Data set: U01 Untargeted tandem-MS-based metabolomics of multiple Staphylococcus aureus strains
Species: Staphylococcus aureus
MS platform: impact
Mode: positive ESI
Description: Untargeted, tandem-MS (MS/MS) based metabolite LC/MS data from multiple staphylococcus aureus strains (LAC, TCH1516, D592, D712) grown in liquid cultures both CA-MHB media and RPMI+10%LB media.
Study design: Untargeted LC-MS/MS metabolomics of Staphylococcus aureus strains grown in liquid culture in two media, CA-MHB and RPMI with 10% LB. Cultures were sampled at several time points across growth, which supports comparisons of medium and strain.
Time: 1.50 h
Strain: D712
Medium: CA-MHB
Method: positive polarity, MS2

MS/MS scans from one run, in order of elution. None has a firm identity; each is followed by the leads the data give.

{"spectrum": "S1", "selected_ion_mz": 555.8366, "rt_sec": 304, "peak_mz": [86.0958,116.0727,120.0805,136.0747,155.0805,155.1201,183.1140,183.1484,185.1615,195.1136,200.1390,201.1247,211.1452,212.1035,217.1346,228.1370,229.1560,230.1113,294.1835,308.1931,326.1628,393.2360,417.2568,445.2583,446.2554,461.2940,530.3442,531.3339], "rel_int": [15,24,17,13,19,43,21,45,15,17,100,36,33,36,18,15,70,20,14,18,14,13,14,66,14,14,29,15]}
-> By mass alone: 120.0805 C8H10N+, 86.0958 C5H12N+. Often a marker: 120.0805 (phenylalanine immonium); isomers are possible. Formula: undetermined. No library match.

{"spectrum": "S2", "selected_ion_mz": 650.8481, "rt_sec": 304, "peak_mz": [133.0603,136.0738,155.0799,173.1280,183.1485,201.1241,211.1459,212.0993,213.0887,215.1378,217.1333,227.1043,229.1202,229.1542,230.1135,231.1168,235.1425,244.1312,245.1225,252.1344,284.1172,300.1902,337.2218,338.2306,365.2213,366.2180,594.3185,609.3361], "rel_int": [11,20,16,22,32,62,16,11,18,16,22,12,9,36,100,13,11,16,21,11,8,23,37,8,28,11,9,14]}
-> Formula: undetermined. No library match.

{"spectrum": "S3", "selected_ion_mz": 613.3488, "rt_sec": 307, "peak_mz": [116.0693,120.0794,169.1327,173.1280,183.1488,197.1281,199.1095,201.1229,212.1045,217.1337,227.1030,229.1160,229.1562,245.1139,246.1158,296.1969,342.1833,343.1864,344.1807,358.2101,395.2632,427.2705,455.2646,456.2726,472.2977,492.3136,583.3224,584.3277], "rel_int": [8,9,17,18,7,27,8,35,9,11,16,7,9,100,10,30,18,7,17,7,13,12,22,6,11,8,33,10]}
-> Ion formula probably C29H49N4O10+. (p = 0.51).
Peak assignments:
- 116.0693 = C5H10NO2+
- 120.0794 = C8H10N+
- 169.1327 = C9H17N2O+
- 173.1280 = C8H17N2O2+
- 183.1488 = C10H19N2O+
- 197.1281 = C10H17N2O2+
- 201.1229 = C9H17N2O3+
- 217.1337 = C13H17N2O+
- 227.1030 = C10H15N2O4+
- 229.1160 = C10H17N2O4+
- 342.1833 = C12H28N3O8+
- 344.1807 = C15H26N3O6+
- 358.2101 = C20H28N3O3+
- 456.2726 = C27H38NO5+
- 472.2977 = C23H42N3O7+
- 492.3136 = C24H46NO9+

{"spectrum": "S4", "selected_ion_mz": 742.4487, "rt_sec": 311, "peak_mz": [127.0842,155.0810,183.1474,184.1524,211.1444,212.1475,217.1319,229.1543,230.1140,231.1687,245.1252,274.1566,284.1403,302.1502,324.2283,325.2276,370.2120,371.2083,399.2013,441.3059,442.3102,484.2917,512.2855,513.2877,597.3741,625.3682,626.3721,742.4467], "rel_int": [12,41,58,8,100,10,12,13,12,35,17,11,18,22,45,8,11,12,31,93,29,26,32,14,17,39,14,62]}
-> [M+H]+ of C38H59N7O8; a weak lead is CCC(C)C(NC(=O)C(NC(=O)C1CCCN1C(=O)C(Cc1ccccc1)NC(=O)C1CCCN1C(=O)CN)C(C)CC)C(=O)NC(C(=O)O)C(C)C or something close to it. Class: Polypeptides. (p = 0.52).
Peak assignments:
- 155.0810 = C7H11N2O2+
- 183.1474 = C10H19N2O+
- 211.1444 = C11H19N2O2+
- 217.1319 = C13H17N2O+
- 229.1543 = C11H21N2O3+
- 231.1687 = C11H23N2O3+
- 274.1566 = C20H20N+
- 325.2276 = C21H29N2O+
- 512.2855 = C27H38N5O5+
- 742.4467 = C38H60N7O8+ (precursor)
Structure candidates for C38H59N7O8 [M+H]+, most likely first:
- CCC(C)C(NC(=O)C(NC(=O)C1CCCN1C(=O)C(Cc1ccccc1)NC(=O)C1CCCN1C(=O)CN)C(C)CC)C(=O)NC(C(=O)O)C(C)C: 0.42
- CCC(C)C(NC(=O)C1CCCN1C(=O)C(Cc1ccccc1)NC(=O)C1CCCN1C(=O)CN)C(=O)NC(CC(C)C)C(=O)NC(C(=O)O)C(C)C: 0.12
- not listed: 0.46

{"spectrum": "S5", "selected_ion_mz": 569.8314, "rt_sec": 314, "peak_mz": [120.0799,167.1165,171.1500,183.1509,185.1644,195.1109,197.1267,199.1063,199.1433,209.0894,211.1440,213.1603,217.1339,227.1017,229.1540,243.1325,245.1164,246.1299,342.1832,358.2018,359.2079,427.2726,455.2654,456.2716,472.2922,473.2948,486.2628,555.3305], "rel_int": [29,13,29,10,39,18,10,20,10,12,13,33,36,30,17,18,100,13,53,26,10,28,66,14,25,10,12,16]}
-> Formula: undetermined. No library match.

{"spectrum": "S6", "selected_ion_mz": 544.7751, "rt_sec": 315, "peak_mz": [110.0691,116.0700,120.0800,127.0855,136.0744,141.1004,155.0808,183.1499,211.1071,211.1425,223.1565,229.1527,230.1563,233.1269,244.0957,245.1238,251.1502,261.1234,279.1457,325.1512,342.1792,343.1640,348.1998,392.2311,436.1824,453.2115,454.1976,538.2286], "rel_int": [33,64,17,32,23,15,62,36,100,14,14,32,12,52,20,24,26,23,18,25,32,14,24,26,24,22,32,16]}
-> By mass alone: 120.0800 C8H10N+, 116.0700 C5H10NO2+. Often a marker: 120.0800 (phenylalanine immonium); isomers are possible. Formula: undetermined. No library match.

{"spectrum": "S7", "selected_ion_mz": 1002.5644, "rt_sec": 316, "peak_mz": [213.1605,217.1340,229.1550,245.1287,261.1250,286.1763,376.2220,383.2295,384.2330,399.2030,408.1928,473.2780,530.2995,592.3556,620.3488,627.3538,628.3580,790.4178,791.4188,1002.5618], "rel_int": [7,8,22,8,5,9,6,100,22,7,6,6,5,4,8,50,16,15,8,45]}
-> Likely formula C52H75N9O11 ([M+H]+, ion C52H76N9O11+). (p = 0.88).
Peak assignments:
- 213.1605 = C11H21N2O2+
- 217.1340 = C13H17N2O+
- 229.1550 = C11H21N2O3+
- 1002.5618 = C52H76N9O11+ (precursor)

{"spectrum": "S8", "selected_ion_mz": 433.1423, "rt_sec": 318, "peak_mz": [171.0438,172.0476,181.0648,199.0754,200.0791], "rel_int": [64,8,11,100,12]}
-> [M+H]+ of C21H24N2O6S, probably CCOc1ccc2ccccc2c1C(=O)NC(C(=O)O)C1NC(C(=O)O)C(C)(C)S1. (p = 0.70).
Structure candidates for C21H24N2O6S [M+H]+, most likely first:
- CCOc1ccc2ccccc2c1C(=O)NC(C(=O)O)C1NC(C(=O)O)C(C)(C)S1: 0.70
- not listed: 0.30
